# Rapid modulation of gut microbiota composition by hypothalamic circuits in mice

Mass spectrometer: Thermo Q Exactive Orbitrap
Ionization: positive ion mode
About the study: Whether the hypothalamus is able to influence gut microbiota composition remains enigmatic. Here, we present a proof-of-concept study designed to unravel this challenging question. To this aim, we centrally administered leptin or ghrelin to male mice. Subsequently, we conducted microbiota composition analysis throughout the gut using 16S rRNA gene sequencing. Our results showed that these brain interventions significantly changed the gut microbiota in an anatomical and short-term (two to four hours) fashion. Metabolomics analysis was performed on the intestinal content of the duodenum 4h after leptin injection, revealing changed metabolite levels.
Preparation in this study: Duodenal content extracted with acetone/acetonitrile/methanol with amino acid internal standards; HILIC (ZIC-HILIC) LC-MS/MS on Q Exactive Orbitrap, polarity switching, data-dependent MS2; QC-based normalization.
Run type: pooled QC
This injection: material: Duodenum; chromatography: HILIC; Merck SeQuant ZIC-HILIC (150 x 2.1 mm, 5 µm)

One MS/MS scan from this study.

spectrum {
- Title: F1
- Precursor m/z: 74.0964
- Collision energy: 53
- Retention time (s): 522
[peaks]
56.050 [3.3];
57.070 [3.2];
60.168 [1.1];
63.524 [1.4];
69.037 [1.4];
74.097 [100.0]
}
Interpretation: Composition C4H12N+; not identified further.
